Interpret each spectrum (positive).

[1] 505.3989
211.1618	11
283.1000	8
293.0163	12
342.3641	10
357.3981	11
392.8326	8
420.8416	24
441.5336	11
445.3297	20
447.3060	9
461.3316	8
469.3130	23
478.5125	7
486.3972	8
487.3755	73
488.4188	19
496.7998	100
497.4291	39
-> Best ion formula, uncertain: C30H53N2O4+. A better scan would help confirm this. Much of the strong signal is not assigned to this ion. RT = 15.2 min

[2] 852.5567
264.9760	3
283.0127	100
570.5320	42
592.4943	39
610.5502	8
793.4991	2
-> Best ion formula, uncertain: C43H83NO13P+. Another ion of the same compound would help confirm this. RT = 15.4 min

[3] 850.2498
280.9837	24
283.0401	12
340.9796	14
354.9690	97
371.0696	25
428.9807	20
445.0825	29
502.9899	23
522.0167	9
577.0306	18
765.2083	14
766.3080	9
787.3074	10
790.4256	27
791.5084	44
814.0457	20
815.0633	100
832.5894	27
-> Likely siloxane background ion. A better scan would help confirm this. RT = 15.7 min

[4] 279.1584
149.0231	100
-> C16H23O4+; most likely C16H22O4 as [M+H]+. No structure assigned. RT = 16.3 min.
Candidates for C16H22O4 [M+H]+, with the chance of each: 27% Dibutyl phthalate, CCCCOC(=O)c1ccccc1C(=O)OCCCC; 8% Diisobutyl phthalate, CC(C)COC(=O)c1ccccc1C(=O)OCC(C)C; 7% Octyl hydrogen phthalate, CCCCCCCCOC(=O)c1ccccc1C(=O)O; 58% not listed
Peak assignments: m/z 149.0231 C8H5O3+ (C8H18O lost)

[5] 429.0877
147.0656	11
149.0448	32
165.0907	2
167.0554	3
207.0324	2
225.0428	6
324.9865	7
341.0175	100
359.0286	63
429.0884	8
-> Likely siloxane background ion. RT = 16.2 min

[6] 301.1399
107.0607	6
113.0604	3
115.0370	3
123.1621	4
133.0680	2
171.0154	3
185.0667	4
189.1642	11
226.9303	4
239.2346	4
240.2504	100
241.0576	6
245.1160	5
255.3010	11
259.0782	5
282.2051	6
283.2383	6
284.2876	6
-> The ion is C16H22NaO4+. Another ion of the same compound would help confirm this. RT = 15.2 min

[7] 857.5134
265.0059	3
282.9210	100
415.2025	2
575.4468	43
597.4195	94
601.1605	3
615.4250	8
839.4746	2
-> The ion is C43H79NaO13P+. A better scan would help confirm this. RT = 15.1 min

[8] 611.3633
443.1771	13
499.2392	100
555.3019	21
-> Best ion formula, uncertain: C40H52O3P+. Likely class: Benzene and substituted derivatives. RT = 15.8 min.
Candidates for C40H51O3P [M+H]+, with the chance of each: 10% CC(C)(C)c1ccc(OP(Oc2ccc(-c3ccccc3)cc2)Oc2ccc(C(C)(C)C)cc2C(C)(C)C)c(C(C)(C)C)c1 (in silico); 90% not listed
Peak assignments: m/z 555.3019 C36H44O3P+ (C4H8 lost); m/z 499.2392 C32H36O3P+ (C8H16 lost); m/z 443.1771 C28H28O3P+ (C12H24 lost)

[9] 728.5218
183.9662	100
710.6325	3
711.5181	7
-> Best ion formula, uncertain: C40H75NO8P+. A better scan would help confirm this. Much of the strong signal is not assigned to this ion. RT = 15.3 min

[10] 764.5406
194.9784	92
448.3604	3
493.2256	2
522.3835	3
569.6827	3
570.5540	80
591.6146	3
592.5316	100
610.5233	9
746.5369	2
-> Best ion formula, uncertain: C40H79NO10P+. A better scan would help confirm this. RT = 16.0 min

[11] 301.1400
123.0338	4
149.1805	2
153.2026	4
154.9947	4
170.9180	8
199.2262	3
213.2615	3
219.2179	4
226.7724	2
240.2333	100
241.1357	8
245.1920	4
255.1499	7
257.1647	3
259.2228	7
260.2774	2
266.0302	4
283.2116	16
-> Best ion formula, uncertain: C16H22NaO4+. A better scan would help confirm this. RT = 15.8 min

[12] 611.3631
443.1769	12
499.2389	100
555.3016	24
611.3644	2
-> Best ion formula, uncertain: C40H52O3P+. Likely class: Benzene and substituted derivatives. RT = 16.5 min.
Candidates for C40H51O3P [M+H]+, with the chance of each: 10% CC(C)(C)c1ccc(OP(Oc2ccc(-c3ccccc3)cc2)Oc2ccc(C(C)(C)C)cc2C(C)(C)C)c(C(C)(C)C)c1 (in silico); 90% not listed
Peak assignments: m/z 611.3644 C40H52O3P+ precursor; m/z 555.3016 C36H44O3P+ (C4H8 lost); m/z 499.2389 C32H36O3P+ (C8H16 lost); m/z 443.1769 C28H28O3P+ (C12H24 lost)

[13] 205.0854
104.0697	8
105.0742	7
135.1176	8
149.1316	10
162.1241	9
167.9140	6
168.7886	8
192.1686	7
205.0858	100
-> Best ion formula, uncertain: C12H13O3+. A better scan would help confirm this. RT = 15.5 min

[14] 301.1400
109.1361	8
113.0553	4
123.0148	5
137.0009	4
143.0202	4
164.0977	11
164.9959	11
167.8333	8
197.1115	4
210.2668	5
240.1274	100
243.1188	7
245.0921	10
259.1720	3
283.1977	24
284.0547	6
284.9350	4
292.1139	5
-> Best ion formula, uncertain: C16H22NaO4+. Another ion of the same compound would help confirm this. RT = 14.6 min

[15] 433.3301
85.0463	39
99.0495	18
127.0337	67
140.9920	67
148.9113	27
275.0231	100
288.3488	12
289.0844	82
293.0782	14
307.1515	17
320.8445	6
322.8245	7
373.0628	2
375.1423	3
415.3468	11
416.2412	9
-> Best ion formula, uncertain: C27H45O4+. A better scan would help confirm this. Much of the strong signal is not assigned to this ion. RT = 14.7 min

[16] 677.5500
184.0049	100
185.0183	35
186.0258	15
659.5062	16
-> Likely inorganic or metal-containing ion. A better scan would help confirm this. RT = 16.1 min

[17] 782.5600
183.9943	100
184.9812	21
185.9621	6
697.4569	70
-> Best ion formula, uncertain: C44H79NO8P+. The selected precursor is its M+2 isotope peak. RT = 16.1 min

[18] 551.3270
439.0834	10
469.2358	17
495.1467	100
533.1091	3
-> The ion is C34H48O4P+. A better scan would help confirm this. Much of the strong signal is not assigned to this ion. RT = 15.2 min

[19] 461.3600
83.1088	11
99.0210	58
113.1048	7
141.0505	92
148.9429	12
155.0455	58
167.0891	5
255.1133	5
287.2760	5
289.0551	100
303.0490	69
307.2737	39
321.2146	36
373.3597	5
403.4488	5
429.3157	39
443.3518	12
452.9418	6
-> Best ion formula, uncertain: C29H49O4+. A better scan would help confirm this. Much of the strong signal is not assigned to this ion. RT = 16.2 min

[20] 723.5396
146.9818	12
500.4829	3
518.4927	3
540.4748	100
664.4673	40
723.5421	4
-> A weak lead: SM 34:2;O2, C39H77N2O6P, [M+Na]+. RT = 16.3 min.
Peak assignments: m/z 723.5421 C39H77N2NaO6P+ precursor; m/z 664.4673 C36H68NNaO6P+ (C3H9N lost); m/z 146.9818 C2H5NaO4P+

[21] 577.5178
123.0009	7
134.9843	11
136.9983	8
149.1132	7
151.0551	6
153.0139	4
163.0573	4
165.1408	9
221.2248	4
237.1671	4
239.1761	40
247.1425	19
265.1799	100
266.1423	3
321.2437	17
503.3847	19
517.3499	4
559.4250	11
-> The ion is C37H69O4+. A better scan would help confirm this. RT = 16.6 min

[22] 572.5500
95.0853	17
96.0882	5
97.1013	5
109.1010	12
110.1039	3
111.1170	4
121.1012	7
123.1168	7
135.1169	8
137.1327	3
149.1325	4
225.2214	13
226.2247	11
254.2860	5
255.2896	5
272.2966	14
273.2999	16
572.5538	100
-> By mass alone: 149.1325 C11H17+, 137.1327 C10H17+, 135.1169 C10H15+, 123.1168 C9H15+, 121.1012 C9H13+, 111.1170 C8H15+, 109.1010 C8H13+, 97.1013 C7H13+, 95.0853 C7H11+. RT = 16.0 min

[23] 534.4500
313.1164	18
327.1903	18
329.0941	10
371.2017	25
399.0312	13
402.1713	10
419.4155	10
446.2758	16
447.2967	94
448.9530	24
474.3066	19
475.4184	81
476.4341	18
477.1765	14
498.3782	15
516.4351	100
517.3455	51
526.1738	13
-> Best ion formula, uncertain: C33H60NO4+. Much of the strong signal is not assigned to this ion. RT = 15.3 min

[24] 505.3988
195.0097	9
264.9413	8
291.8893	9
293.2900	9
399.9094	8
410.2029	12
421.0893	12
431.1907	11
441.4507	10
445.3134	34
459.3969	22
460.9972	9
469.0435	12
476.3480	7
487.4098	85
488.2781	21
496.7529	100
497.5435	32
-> Best ion formula, uncertain: C30H53N2O4+. A better scan would help confirm this. Much of the strong signal is not assigned to this ion. RT = 15.5 min

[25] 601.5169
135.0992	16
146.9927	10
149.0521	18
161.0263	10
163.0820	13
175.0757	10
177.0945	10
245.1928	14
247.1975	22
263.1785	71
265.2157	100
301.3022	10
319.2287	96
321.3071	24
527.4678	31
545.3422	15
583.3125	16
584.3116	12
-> Best ion formula, uncertain: C39H69O4+. A better scan would help confirm this. RT = 15.3 min

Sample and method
Species: Homo sapiens
Acquired on: LTQ Velos ETD
Method: LC-MS/MS lipidomics, positive mode
Material: blood plasma
Clinical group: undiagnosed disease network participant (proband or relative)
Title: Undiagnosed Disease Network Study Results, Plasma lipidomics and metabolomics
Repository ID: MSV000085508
